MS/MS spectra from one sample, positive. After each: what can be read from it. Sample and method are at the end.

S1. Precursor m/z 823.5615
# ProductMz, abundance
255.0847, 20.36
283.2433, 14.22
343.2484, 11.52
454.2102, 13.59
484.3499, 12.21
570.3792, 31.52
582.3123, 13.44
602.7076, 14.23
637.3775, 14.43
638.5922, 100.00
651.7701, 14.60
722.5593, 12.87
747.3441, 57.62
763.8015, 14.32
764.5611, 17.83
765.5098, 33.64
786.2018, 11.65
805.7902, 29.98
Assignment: Ion formula probably C45H80N2O9P+. RT 16.6 min.

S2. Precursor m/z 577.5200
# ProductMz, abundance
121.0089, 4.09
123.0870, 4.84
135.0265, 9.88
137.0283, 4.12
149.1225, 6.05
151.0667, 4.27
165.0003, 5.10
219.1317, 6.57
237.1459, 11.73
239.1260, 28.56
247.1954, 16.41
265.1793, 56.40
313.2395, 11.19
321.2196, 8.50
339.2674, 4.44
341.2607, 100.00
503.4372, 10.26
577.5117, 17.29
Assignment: Composition C37H69O4+; not identified further. This scan alone may not settle the call. Much of the strong signal is not assigned to this ion. RT 18.0 min.

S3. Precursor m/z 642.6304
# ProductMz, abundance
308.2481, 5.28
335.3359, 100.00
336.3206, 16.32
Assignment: C42H80N3O+; most likely C42H80N3O as [M]+. No structure assigned. RT 21.8 min.

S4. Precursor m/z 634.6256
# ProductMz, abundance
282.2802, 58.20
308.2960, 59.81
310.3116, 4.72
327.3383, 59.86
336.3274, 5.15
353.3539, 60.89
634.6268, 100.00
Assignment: Ranked ion formulas (unconfirmed): C40H80N3O2+ 0.55. If C40H80N3O2+: assigned ions: 353.3539 C22H45N2O+, 336.3274 C22H42NO+, 327.3383 C20H43N2O+, 310.3116 C20H40NO+, 308.2960 C20H38NO+, 282.2802 C18H36NO+. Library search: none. RT 22.0 min.

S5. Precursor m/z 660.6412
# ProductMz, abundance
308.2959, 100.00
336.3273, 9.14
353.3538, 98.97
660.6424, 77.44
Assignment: C42H82N3O2+; most likely C42H82N3O2 as [M]+. No structure assigned. Estimated probability 0.74. RT 22.1 min.
Assigned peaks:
308.2959 = C20H38NO+
336.3273 = C22H42NO+
353.3538 = C22H45N2O+
660.6424 = C42H82N3O2+ (precursor)
Ranked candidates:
dimethyl-bis[2-[[(Z)-octadec-9-enoyl]amino]ethyl]azanium, CCCCCCCCC=CCCCCCCCC(=O)NCC[N+](C)(C)CCNC(=O)CCCCCCCC=CCCCCCCCC as [M]+ 0.24
CCCCCCCCC=CCCCCCCCC(=O)NCCN(CC)CCNC(=O)CCCCCCCC=CCCCCCCCC as [M+H]+ 0.05
something else 0.71

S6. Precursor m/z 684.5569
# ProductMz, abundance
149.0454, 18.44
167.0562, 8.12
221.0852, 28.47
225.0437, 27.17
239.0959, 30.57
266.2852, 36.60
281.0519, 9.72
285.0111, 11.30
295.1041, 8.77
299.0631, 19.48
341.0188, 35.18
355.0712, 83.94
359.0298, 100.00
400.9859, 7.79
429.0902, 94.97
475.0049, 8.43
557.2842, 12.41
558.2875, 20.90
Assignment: Likely siloxane background ion. Estimated probability 0.95. RT 22.2 min.

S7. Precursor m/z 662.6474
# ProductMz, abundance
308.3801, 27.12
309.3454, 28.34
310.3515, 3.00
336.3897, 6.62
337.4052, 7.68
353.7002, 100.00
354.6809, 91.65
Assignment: Ion formula probably C42H82N3O2+. The selected precursor is its M+2 isotope peak. RT 22.2 min.

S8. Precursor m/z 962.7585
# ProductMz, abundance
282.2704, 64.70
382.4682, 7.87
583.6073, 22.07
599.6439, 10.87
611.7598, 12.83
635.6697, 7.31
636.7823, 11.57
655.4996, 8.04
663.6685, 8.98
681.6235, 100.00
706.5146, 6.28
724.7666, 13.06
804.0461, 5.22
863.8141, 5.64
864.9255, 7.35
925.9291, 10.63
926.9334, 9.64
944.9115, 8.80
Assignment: Ion formula probably C57H105NO8P+. RT 23.6 min.

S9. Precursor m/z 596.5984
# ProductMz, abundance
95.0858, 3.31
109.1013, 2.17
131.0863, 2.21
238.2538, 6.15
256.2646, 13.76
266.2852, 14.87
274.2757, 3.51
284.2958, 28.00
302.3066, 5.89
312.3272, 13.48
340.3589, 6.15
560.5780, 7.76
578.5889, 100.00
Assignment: Likely the lipid Cer 38:0;O2 (C38H77NO3, [M+H]+). Estimated probability 0.82. RT 24.2 min.
Assigned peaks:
238.2538 = C16H32N+
256.2646 = C16H34NO+
266.2852 = C18H36N+
284.2958 = C18H38NO+
302.3066 = C18H40NO2+
312.3272 = C20H42NO+
340.3589 = C22H46NO+
560.5780 = C38H74NO+ (loss of 2 H2O)
578.5889 = C38H76NO2+ (loss of H2O)

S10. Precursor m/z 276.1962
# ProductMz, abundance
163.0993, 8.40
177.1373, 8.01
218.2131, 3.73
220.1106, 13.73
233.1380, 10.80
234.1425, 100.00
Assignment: Composition C17H26NO2+; not identified further. This scan alone may not settle the call. Much of the strong signal is not assigned to this ion. RT 28.3 min.

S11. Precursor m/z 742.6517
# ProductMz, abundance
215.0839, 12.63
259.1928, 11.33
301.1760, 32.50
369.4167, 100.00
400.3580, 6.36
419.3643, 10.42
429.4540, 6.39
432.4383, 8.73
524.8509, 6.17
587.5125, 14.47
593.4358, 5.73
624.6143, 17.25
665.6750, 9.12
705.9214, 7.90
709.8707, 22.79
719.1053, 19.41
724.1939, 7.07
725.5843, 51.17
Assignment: Ion formula probably C51H84NO2+. This scan alone may not settle the call. Much of the strong signal is not assigned to this ion. RT 28.5 min.

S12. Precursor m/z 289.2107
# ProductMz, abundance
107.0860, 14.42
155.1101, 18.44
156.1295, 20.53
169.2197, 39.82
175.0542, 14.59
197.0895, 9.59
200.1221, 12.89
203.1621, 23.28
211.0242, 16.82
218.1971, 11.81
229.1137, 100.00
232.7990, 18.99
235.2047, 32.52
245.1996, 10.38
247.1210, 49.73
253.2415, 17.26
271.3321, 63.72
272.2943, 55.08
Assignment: No confident formula. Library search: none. RT 28.9 min.

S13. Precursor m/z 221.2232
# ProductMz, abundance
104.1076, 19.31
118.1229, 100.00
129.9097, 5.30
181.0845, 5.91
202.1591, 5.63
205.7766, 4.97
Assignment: Low-mass fragments fit 118.1229 C6H16NO+, 104.1076 C5H14NO+. Commonly read as 104.1076 (choline), though other structures fit. No confident formula. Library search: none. RT 33.3 min.

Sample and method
Sample origin: Homo sapiens
Instrument: LTQ Orbitrap Velos
Strain: HEK293T-ACE2
Material: cells
Treatment: SARS-CoV-2 infection (USA-WA1/2020)
Title: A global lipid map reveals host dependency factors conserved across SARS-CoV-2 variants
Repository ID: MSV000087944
